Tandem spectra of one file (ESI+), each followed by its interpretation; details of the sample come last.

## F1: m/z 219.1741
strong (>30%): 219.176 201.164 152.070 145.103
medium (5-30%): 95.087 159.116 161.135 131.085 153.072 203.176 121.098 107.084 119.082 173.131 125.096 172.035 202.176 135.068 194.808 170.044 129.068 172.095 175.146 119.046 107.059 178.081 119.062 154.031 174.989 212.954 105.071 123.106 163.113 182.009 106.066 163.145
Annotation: The ion is C15H23O+. RT 332 s.

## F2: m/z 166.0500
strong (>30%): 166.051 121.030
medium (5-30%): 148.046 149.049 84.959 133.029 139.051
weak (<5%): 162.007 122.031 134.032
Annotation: Best ion formula, uncertain: C8H8NO3+. This scan alone may not settle the call. RT 328 s.

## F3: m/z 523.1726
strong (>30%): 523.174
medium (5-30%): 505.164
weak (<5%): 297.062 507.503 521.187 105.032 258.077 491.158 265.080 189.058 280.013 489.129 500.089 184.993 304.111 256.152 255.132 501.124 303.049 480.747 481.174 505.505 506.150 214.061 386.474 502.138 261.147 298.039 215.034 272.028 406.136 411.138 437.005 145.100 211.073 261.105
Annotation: Best ion formula, uncertain: C30H28NaO7+. This scan alone may not settle the call. RT 340 s.

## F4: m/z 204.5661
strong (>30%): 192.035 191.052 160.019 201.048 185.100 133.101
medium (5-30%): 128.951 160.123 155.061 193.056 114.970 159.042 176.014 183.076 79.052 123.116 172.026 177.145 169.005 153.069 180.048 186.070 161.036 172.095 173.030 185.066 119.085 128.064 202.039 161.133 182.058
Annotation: No annotation. RT 333 s.

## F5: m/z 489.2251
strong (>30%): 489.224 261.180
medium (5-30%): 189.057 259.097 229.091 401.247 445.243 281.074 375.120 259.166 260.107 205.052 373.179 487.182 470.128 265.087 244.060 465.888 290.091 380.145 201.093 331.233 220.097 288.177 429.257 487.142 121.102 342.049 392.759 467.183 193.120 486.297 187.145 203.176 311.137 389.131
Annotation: The ion is C28H34NaO6+. This scan alone may not settle the call. RT 339 s.

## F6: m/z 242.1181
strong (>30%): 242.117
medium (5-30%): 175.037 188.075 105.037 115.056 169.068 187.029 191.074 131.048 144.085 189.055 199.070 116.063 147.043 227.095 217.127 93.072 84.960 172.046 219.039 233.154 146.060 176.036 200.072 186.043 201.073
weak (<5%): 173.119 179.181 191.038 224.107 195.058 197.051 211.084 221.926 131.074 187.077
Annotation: Best ion formula, uncertain: C15H16NO2+. RT 338 s.

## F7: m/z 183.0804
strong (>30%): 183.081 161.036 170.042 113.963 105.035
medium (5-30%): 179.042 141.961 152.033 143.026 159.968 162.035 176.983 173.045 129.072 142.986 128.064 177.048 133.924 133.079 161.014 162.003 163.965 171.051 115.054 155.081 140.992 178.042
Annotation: Best ion formula, uncertain: C13H11O+. This scan alone may not settle the call. Some main peaks are unassigned, so the spectrum may be mixed. RT 338 s.

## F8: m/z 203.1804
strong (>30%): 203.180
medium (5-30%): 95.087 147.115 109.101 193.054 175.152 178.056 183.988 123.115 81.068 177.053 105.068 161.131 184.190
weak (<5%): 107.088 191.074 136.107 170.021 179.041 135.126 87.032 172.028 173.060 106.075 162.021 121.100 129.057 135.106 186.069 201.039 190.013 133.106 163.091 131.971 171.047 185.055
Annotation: The ion is C15H23+. This scan alone may not settle the call. RT 340 s.

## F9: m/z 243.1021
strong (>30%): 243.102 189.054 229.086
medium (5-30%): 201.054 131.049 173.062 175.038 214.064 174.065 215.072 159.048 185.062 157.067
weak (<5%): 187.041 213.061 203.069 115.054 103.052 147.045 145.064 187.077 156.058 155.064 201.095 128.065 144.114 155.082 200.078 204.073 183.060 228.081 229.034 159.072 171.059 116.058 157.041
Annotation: The ion is C15H15O3+. This scan alone may not settle the call. RT 326 s.

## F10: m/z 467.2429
strong (>30%): 377.247 [C26H33O2+ (C2H2O4 lost)] 359.238 [C26H31O+] 421.239 [C27H33O4+ (CH2O2 lost)] 403.225 467.246 [precursor] 205.101 [C16H13+] 405.242 [C27H33O3+ (CH2O3 lost)] 279.177 261.162
medium (5-30%): 221.137 404.228 262.170 360.242 273.163 [C21H21+] 275.181 [C21H23+] 263.180 [C20H23+] 341.231 287.178 193.102 [C15H13+] 378.252 422.238 449.242 219.118 [C17H15+] 303.210 [C23H27+] 244.124 233.134 [C18H17+] 217.100 [C17H13+] 319.203 218.109 [C17H14+•] 206.103 232.122 247.149 [C19H19+] 229.100 183.116 209.135 272.157
Annotation: Best ion formula, uncertain: C28H35O6+. Estimated probability 0.55. RT 337 s.

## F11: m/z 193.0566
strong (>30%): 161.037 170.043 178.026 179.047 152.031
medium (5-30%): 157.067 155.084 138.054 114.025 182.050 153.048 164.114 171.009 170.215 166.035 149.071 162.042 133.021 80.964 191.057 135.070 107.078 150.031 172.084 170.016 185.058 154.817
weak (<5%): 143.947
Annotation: Reads as calcium adduct ion (CaC6H17O2S+). Estimated probability 0.59. RT 332 s.

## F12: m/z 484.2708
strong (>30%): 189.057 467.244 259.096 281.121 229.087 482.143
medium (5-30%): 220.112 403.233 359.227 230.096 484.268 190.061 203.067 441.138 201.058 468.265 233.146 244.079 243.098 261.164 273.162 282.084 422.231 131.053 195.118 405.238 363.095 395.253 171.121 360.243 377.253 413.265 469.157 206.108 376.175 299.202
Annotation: Best ion formula, uncertain: C28H38NO6+. This scan alone may not settle the call. RT 339 s.

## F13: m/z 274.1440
strong (>30%): 229.086 [C14H13O3+ (C2H7N lost)]
medium (5-30%): 230.090
weak (<5%): 214.059 266.069 213.056 185.058 229.013 235.215 211.074 183.081 274.146 [precursor] 186.105 187.074
Annotation: The ion is C16H20NO3+. This scan alone may not settle the call. Estimated probability 0.97. RT 324 s.

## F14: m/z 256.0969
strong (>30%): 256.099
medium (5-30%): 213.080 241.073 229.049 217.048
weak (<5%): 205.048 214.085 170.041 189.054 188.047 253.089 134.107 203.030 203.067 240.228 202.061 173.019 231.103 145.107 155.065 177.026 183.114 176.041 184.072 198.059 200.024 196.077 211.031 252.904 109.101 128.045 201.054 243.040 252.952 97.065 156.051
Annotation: Best ion formula, uncertain: C15H14NO3+. This scan alone may not settle the call. RT 335 s.

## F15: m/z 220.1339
strong (>30%): 152.071 [C8H10NO2+ (C5H8 lost)]
medium (5-30%): 135.068 [C8H9NO+•] 201.165 203.178 153.073 145.102 [C11H13+ (C2H5NO2 lost)] 95.049 [C6H7O+] 220.136 201.132 133.104
weak (<5%): 134.061 [C8H8NO+ (C5H10O lost)] 93.071 [C7H9+] 143.087 118.043 177.160 119.047 202.169 195.050 173.136 135.120 159.119 173.099 121.105 209.078 212.006 108.093 107.050 118.066 142.078 143.027 97.064 107.083 129.070 119.083 148.926 172.084
Annotation: Best ion formula, uncertain: C13H18NO2+. This scan alone may not settle the call. Estimated probability 0.82. RT 334 s.

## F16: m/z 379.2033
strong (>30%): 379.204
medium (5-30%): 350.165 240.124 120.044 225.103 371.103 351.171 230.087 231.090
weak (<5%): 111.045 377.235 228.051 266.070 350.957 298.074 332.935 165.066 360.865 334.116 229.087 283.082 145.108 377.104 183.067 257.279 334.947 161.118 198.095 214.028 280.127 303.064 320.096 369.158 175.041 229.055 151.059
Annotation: Best ion formula, uncertain: C23H27N2O3+. This scan alone may not settle the call. RT 342 s.

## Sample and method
Sample origin: Citrus sinensis
Instrument: maXis 4G
Preparation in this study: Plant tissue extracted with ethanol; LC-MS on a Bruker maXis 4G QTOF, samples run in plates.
Health: Survivor
Genotype: rootstock: Sour Orange
Strain: Parson Brown
Material: Roots
Hlb disease rating: 2
Title: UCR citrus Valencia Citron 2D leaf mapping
